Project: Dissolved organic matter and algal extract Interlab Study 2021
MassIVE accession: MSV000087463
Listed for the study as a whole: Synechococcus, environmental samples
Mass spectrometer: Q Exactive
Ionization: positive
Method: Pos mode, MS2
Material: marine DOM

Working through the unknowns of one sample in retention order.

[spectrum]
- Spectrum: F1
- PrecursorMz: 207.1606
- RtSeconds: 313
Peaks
(57.035; 4) (C3H5O+)
(59.051; 14) (C3H7O+)
(73.066; 100) (C4H9O+)
(74.070; 3)
(105.072; 3)
(107.087; 2)
(109.066; 2)
(119.087; 4) (C9H11+)
(131.108; 4)
(133.066; 2)
(133.103; 3)
(147.057; 2)
(147.082; 5)
(147.118; 2)
(148.076; 2)
(161.098; 4)
(179.108; 7)
(190.088; 2)
Interpretation: Best ion formula, uncertain: C10H23O4+. This spectrum alone may not be enough to confirm it. Estimated probability 0.79.

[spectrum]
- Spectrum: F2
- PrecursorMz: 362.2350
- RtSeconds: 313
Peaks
(81.071; 3) (C6H9+)
(83.051; 2) (C5H7O+)
(93.071; 2) (C7H9+)
(95.051; 2) (C6H7O+)
(95.087; 3) (C7H11+)
(105.072; 2) (C8H9+)
(107.087; 3) (C8H11+)
(109.066; 2) (C7H9O+)
(114.093; 5) (C6H12NO+)
(119.087; 2) (C9H11+)
(140.145; 3) (C9H18N+)
(146.098; 2) (C10H12N+)
(157.103; 2) (C12H13+)
(159.082; 2) (C11H11O+)
(171.119; 2) (C13H15+)
(173.098; 2) (C12H13O+)
(177.093; 3) (C11H13O2+)
(185.098; 2) (C13H13O+)
(197.099; 2) (C14H13O+)
(199.114; 2) (C14H15O+)
(211.115; 2)
(215.109; 2) (C14H15O2+)
(227.109; 2)
(229.124; 2) (C15H17O2+)
(243.102; 2)
(257.118; 3)
(271.137; 3)
(272.204; 3) (C18H26NO+)
(285.119; 2)
(299.131; 2)
(303.131; 3)
(317.145; 4)
(331.131; 4)
(344.156; 3)
(345.144; 5)
(362.237; 100) (precursor)
Interpretation: Best ion formula, uncertain: C21H32NO4+. Estimated probability 0.88.

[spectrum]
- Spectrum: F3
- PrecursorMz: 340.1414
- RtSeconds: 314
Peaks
(74.025; 28) (C2H4NO2+)
(80.051; 31) (C5H6N+)
(88.041; 20) (C3H6NO2+)
(95.087; 63) (C7H11+)
(105.071; 19) (C8H9+)
(119.087; 33) (C9H11+)
(133.103; 37)
(140.072; 22) (C7H10NO2+)
(145.103; 23)
(147.082; 25) (C10H11O+)
(147.118; 22) (C11H15+)
(157.103; 20) (C12H13+)
(161.098; 37) (C11H13O+)
(166.088; 22) (C9H12NO2+)
(173.098; 24) (C12H13O+)
(175.114; 65) (C12H15O+)
(177.093; 19) (C11H13O2+)
(189.093; 21) (C12H13O2+)
(191.109; 19) (C12H15O2+)
(202.125; 35) (C13H16NO+)
(203.109; 68) (C13H15O2+)
(205.124; 22) (C13H17O2+)
(207.140; 31) (C13H19O2+)
(217.089; 19) (C13H13O3+)
(234.151; 27) (C14H20NO2+)
(248.095; 21) (C13H14NO4+)
(262.112; 27)
(262.148; 29) (C15H20NO3+)
(280.123; 27)
(280.158; 28)
(290.107; 19) (C15H16NO5+)
(294.139; 20)
(294.173; 100)
(308.117; 30) (C15H18NO6+)
(308.153; 22)
(322.134; 31) (C16H20NO6+)
Interpretation: Composition C16H22NO7+; not identified further. Estimated probability 0.91.

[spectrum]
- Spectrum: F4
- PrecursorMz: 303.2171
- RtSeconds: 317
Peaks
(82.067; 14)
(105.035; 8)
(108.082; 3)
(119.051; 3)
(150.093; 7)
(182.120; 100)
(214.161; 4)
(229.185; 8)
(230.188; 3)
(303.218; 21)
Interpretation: Best ion formula, uncertain: C19H28NO2+. The selected precursor is its M+1 isotope peak. Estimated probability 0.85.

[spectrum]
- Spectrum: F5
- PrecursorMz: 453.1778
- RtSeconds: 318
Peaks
(69.035; 64) (C4H5O+)
(83.051; 88) (C5H7O+)
(93.072; 75) (C7H9+)
(95.051; 96) (C6H7O+)
(105.072; 72) (C8H9+)
(109.067; 92) (C7H9O+)
(111.046; 77) (C6H7O2+)
(119.087; 66) (C9H11+)
(121.066; 76) (C8H9O+)
(123.082; 69)
(125.061; 73) (C7H9O2+)
(135.082; 66)
(137.062; 69) (C8H9O2+)
(177.093; 68) (C11H13O2+)
(189.093; 64) (C12H13O2+)
(213.094; 79) (C14H13O2+)
(215.109; 71) (C14H15O2+)
(227.109; 84) (C15H15O2+)
(231.104; 63) (C14H15O3+)
(239.110; 66) (C16H15O2+)
(241.126; 68) (C16H17O2+)
(255.104; 79) (C16H15O3+)
(269.120; 81) (C17H17O3+)
(283.136; 67) (C18H19O3+)
(311.131; 71) (C19H19O4+)
(315.127; 75) (C18H19O5+)
(329.142; 79) (C19H21O5+)
(343.123; 65) (C19H19O6+)
(357.138; 71) (C20H21O6+)
(375.153; 87)
(389.171; 66)
(403.151; 76)
(417.160; 85) (C22H25O8+)
(421.165; 94)
(435.178; 100)
(436.160; 74)
Interpretation: Best ion formula, uncertain: C22H29O10+. Estimated probability 0.57.

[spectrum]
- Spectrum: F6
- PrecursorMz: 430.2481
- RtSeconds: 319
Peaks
(81.070; 10) (C6H9+)
(83.050; 3)
(84.081; 7) (C5H10N+ tetrahydropyridinium (piperidine type))
(86.097; 3)
(95.050; 5) (C6H7O+)
(95.086; 4)
(97.065; 3)
(99.044; 7) (C5H7O2+)
(102.092; 8) (C5H12NO+)
(107.087; 4)
(109.066; 4)
(115.041; 16) (C5H7O3+)
(119.087; 3)
(121.066; 3)
(123.082; 3)
(123.118; 29) (C9H15+)
(135.082; 4)
(159.067; 26) (C7H11O4+)
(159.081; 3)
(161.098; 3)
(167.071; 3)
(175.077; 3)
(176.094; 5) (C7H14NO4+)
(189.092; 3)
(201.093; 3)
(215.109; 3)
(216.125; 100) (C10H18NO4+)
(217.128; 9)
(242.142; 4)
(317.108; 3)
(335.119; 4)
(349.135; 3)
(363.115; 3)
(367.142; 4)
(395.133; 6)
(430.254; 30)
Interpretation: [M+H]+ of C21H35NO8, probably COC(=O)CCC(=O)OCCN1C(C)(C)CC(OC(=O)CCC(=O)OC)CC1(C)C. Estimated probability 0.75.
Ranked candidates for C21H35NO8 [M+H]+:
- COC(=O)CCC(=O)OCCN1C(C)(C)CC(OC(=O)CCC(=O)OC)CC1(C)C 75%
- none of these 25%

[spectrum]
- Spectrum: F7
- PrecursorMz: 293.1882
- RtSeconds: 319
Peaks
(86.098; 92) (C5H12N+)
(119.087; 4)
(120.082; 100) (C8H10N+)
(121.066; 4)
(121.086; 4)
(131.087; 3)
(133.103; 4)
(145.103; 6)
(146.119; 18) (C7H16NO2+)
(159.082; 4)
(159.119; 4) (C12H15+)
(161.098; 4)
(163.077; 5) (C10H11O2+)
(173.098; 6) (C12H13O+)
(180.104; 56) (C10H14NO2+)
(187.077; 4)
(187.114; 6) (C13H15O+)
(188.108; 6) (C12H14NO+)
(201.093; 4)
(205.124; 4)
(215.108; 4) (C14H15O2+)
(229.124; 4)
(230.120; 3)
(232.136; 6) (C14H18NO2+)
(233.121; 4) (C14H17O3+)
(234.115; 5) (C13H16NO3+)
(247.097; 3)
(247.133; 4)
(248.131; 10) (C14H18NO3+)
(257.094; 4)
(261.126; 3)
(262.109; 5)
(275.105; 11)
(275.134; 5)
(276.127; 8)
(293.189; 12) (precursor)
Interpretation: [M+H]+ of C16H24N2O3; a weak lead is COC(=O)C(Cc1ccccc1)NC(=O)C(N)CC(C)C or something close to it. Estimated probability 0.52.
Ranked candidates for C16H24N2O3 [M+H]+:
- COC(=O)C(Cc1ccccc1)NC(=O)C(N)CC(C)C 39%
- none of these 61%

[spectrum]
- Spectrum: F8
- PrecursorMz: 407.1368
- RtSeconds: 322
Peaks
(83.051; 56) (C5H7O+)
(93.072; 48) (C7H9+)
(95.051; 51) (C6H7O+)
(107.087; 47) (C8H11+)
(109.066; 52) (C7H9O+)
(111.046; 42) (C6H7O2+)
(119.087; 45) (C9H11+)
(121.067; 43) (C8H9O+)
(135.082; 63)
(157.104; 45) (C12H13+)
(159.082; 47) (C11H11O+)
(163.077; 42) (C10H11O2+)
(197.099; 52)
(211.115; 47) (C15H15O+)
(213.094; 49) (C14H13O2+)
(215.109; 42) (C14H15O2+)
(227.110; 53) (C15H15O2+)
(239.111; 44) (C16H15O2+)
(241.126; 53) (C16H17O2+)
(255.104; 46) (C16H15O3+)
(255.141; 43) (C17H19O2+)
(257.119; 42) (C16H17O3+)
(269.122; 56)
(283.138; 49)
(301.113; 52)
(301.150; 44)
(315.131; 43)
(329.146; 55)
(343.162; 56)
(347.162; 43)
(361.175; 45)
(371.155; 51)
(375.161; 58)
(389.173; 100)
(390.162; 59)
(407.142; 52) (precursor)
Interpretation: Best ion formula, uncertain: C20H23O9+. Estimated probability 0.80.

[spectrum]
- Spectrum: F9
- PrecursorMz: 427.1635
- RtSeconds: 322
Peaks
(69.035; 63) (C4H5O+)
(83.051; 93) (C5H7O+)
(95.051; 84) (C6H7O+)
(107.087; 60) (C8H11+)
(109.066; 79) (C7H9O+)
(111.046; 67) (C6H7O2+)
(119.087; 60) (C9H11+)
(121.067; 65) (C8H9O+)
(123.082; 62)
(135.082; 77)
(159.083; 63) (C11H11O+)
(173.098; 65) (C12H13O+)
(175.077; 62) (C11H11O2+)
(177.093; 61) (C11H13O2+)
(189.093; 68) (C12H13O2+)
(201.094; 80) (C13H13O2+)
(215.109; 71) (C14H15O2+)
(217.088; 61) (C13H13O3+)
(227.110; 66) (C15H15O2+)
(229.088; 64) (C14H13O3+)
(231.104; 75) (C14H15O3+)
(243.105; 84) (C15H15O3+)
(257.120; 76) (C16H17O3+)
(261.117; 62)
(271.101; 62)
(285.116; 86) (C17H17O4+)
(289.112; 68)
(303.128; 88) (C17H19O5+)
(313.111; 65) (C18H17O5+)
(317.107; 60) (C17H17O6+)
(331.123; 88) (C18H19O6+)
(345.138; 80) (C19H21O6+)
(349.135; 84)
(363.149; 90) (C19H23O7+)
(391.140; 100)
(409.152; 99) (C20H25O9+)
Interpretation: Best ion formula, uncertain: C20H27O10+. Estimated probability 0.80.

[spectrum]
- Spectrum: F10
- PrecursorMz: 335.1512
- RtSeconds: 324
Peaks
(81.072; 18) (C6H9+)
(93.071; 19) (C7H9+)
(95.087; 16) (C7H11+)
(105.071; 13) (C8H9+)
(107.087; 20) (C8H11+)
(109.066; 15) (C7H9O+)
(119.087; 14) (C9H11+)
(121.066; 14) (C8H9O+)
(131.087; 13) (C10H11+)
(135.082; 16)
(143.018; 13)
(143.087; 14) (C11H11+)
(145.103; 18)
(157.103; 19) (C12H13+)
(159.082; 13) (C11H11O+)
(159.119; 13) (C12H15+)
(163.077; 15) (C10H11O2+)
(171.119; 15) (C13H15+)
(173.098; 16) (C12H13O+)
(173.134; 21) (C13H17+)
(177.093; 12) (C11H13O2+)
(187.077; 13) (C12H11O2+)
(187.114; 17) (C13H15O+)
(201.093; 16) (C13H13O2+)
(201.130; 14) (C14H17O+)
(215.108; 18) (C14H15O2+)
(229.123; 22)
(243.139; 13)
(257.121; 15) (C16H17O3+)
(271.136; 20) (C17H19O3+)
(275.135; 14)
(289.148; 20) (C17H21O4+)
(303.136; 28)
(317.145; 24)
(318.139; 17)
(335.153; 100) (precursor)
Interpretation: Ion C18H23O6+, likely [M+H]+ of C18H22O6; structure open. This scan alone may not settle the call. Estimated probability 0.79.

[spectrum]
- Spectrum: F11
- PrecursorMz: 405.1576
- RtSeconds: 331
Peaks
(69.035; 50) (C4H5O+)
(81.072; 59) (C6H9+)
(83.051; 81) (C5H7O+)
(93.072; 61) (C7H9+)
(95.051; 67) (C6H7O+)
(99.046; 55) (C5H7O2+)
(105.071; 60) (C8H9+)
(107.087; 67) (C8H11+)
(109.066; 81) (C7H9O+)
(111.046; 52) (C6H7O2+)
(119.087; 70) (C9H11+)
(121.066; 63) (C8H9O+)
(123.082; 53)
(135.082; 58)
(145.103; 50)
(147.082; 59) (C10H11O+)
(151.077; 51) (C9H11O2+)
(159.082; 70) (C11H11O+)
(173.098; 64) (C12H13O+)
(175.077; 56) (C11H11O2+)
(177.093; 57) (C11H13O2+)
(185.099; 54) (C13H13O+)
(189.093; 63) (C12H13O2+)
(199.114; 52) (C14H15O+)
(211.116; 53)
(227.109; 54) (C15H15O2+)
(239.110; 65) (C16H15O2+)
(253.126; 58) (C17H17O2+)
(299.132; 65) (C18H19O4+)
(313.147; 52) (C19H21O4+)
(341.143; 63) (C20H21O5+)
(345.140; 70)
(359.155; 66) (C20H23O6+)
(373.140; 73)
(387.149; 100) (C21H23O7+)
(387.190; 50)
Interpretation: Ion C21H25O8+, likely [M+H]+ of C21H24O8; structure open. Estimated probability 0.83.

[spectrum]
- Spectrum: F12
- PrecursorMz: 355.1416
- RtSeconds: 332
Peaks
(58.067; 9)
(59.051; 21) (C3H7O+)
(88.041; 8)
(95.087; 8) (C7H11+)
(117.056; 100) (C5H9O3+)
(119.087; 7) (C9H11+)
(123.082; 6)
(133.103; 6)
(145.103; 7)
(158.074; 62) (C11H10O+•)
(159.082; 21) (C11H11O+)
(161.083; 7) (C7H13O4+)
(161.098; 8) (C11H13O+)
(173.098; 8) (C12H13O+)
(175.078; 7) (C11H11O2+)
(175.114; 7) (C12H15O+)
(177.093; 6) (C11H13O2+)
(187.114; 6) (C13H15O+)
(189.093; 9) (C12H13O2+)
(203.109; 9) (C13H15O2+)
(215.109; 6) (C14H15O2+)
(217.088; 8) (C13H13O3+)
(218.098; 7)
(228.988; 10)
(231.104; 10) (C14H15O3+)
(236.993; 12)
(249.113; 6)
(259.099; 7) (C15H15O4+)
(264.989; 7)
(277.110; 8) (C15H17O5+)
(291.126; 8) (C16H19O5+)
(294.173; 8)
(297.015; 17)
(305.104; 6)
(319.121; 6) (C17H19O6+)
(337.133; 9) (C17H21O7+)
Interpretation: Best ion formula, uncertain: C17H23O8+. This ion alone may not settle the call. Estimated probability 0.68.

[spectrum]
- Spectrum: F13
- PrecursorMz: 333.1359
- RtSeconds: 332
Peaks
(55.056; 51) (C4H7+)
(69.072; 63) (C5H9+)
(81.072; 84) (C6H9+)
(83.051; 50) (C5H7O+)
(83.087; 67) (C6H11+)
(93.072; 79) (C7H9+)
(95.051; 51) (C6H7O+)
(95.087; 100) (C7H11+)
(97.103; 50) (C7H13+)
(105.072; 72) (C8H9+)
(107.087; 63) (C8H11+)
(109.066; 60) (C7H9O+)
(109.103; 73) (C8H13+)
(119.087; 86) (C9H11+)
(121.103; 51)
(133.103; 52)
(135.082; 55)
(143.087; 54) (C11H11+)
(145.103; 53)
(157.103; 61) (C12H13+)
(165.093; 55) (C10H13O2+)
(171.119; 66) (C13H15+)
(173.098; 55) (C12H13O+)
(185.098; 61) (C13H13O+)
(199.114; 64) (C14H15O+)
(213.094; 58) (C14H13O2+)
(213.129; 60) (C15H17O+)
(227.109; 78) (C15H15O2+)
(241.125; 62) (C16H17O2+)
(269.122; 52) (C17H17O3+)
(273.119; 72)
(287.132; 87) (C17H19O4+)
(301.120; 100)
(315.131; 71)
(315.165; 55)
(316.160; 51)
Interpretation: Ion C18H21O6+, likely [M+H]+ of C18H20O6; structure open. Estimated probability 0.94.

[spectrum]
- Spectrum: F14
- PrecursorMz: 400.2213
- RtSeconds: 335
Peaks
(59.051; 21) (C3H7O+)
(109.066; 2)
(117.056; 100) (C5H9O3+)
(118.060; 3)
(161.083; 9) (C7H13O4+)
(215.169; 5)
(365.129; 3)
(365.166; 3)
Interpretation: [M+NH4]+ of C16H30O10; best candidate, uncertain: COC(=O)COCCOCCOCCOCCOCCOCC(=O)OC. Estimated probability 0.57.
Ranked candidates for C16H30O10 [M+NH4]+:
- COC(=O)COCCOCCOCCOCCOCCOCC(=O)OC 57%
- none of these 43%

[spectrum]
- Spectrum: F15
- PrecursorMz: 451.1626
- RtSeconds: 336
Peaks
(69.035; 67) (C4H5O+)
(83.051; 82) (C5H7O+)
(93.071; 69) (C7H9+)
(95.051; 85) (C6H7O+)
(97.066; 64) (C6H9O+)
(99.046; 64) (C5H7O2+)
(105.072; 66) (C8H9+)
(107.087; 83) (C8H11+)
(109.067; 100) (C7H9O+)
(111.046; 74) (C6H7O2+)
(119.087; 79) (C9H11+)
(121.066; 64) (C8H9O+)
(123.082; 70)
(125.062; 69) (C7H9O2+)
(135.082; 64)
(147.082; 70) (C10H11O+)
(159.082; 61) (C11H11O+)
(163.077; 68) (C10H11O2+)
(173.098; 60) (C12H13O+)
(175.077; 62) (C11H11O2+)
(189.093; 72) (C12H13O2+)
(201.093; 63) (C13H13O2+)
(211.115; 65) (C15H15O+)
(213.094; 59) (C14H13O2+)
(215.109; 59) (C14H15O2+)
(227.109; 66) (C15H15O2+)
(239.111; 71)
(255.140; 59) (C17H19O2+)
(267.105; 82) (C17H15O3+)
(285.116; 62) (C17H17O4+)
(299.131; 60) (C18H19O4+)
(327.127; 67) (C19H19O5+)
(373.130; 78)
(419.137; 72) (C21H23O9+)
(433.147; 98)
(451.165; 83) (precursor)
Interpretation: Ion C22H27O10+, likely [M+H]+ of C22H26O10; structure open. Estimated probability 0.88.

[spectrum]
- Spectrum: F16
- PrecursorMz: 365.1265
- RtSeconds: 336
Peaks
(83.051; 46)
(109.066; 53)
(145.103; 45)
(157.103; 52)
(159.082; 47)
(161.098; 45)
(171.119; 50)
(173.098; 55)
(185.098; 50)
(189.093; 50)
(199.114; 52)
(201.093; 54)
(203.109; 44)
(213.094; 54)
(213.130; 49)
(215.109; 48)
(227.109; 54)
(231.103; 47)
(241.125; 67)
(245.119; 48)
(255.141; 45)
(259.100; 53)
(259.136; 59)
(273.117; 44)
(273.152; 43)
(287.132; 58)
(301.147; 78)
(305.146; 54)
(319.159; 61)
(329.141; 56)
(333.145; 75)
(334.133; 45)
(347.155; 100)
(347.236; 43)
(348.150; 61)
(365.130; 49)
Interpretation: Likely calcium adduct ion: CaC16H25N2O3S+. Estimated probability 0.61.
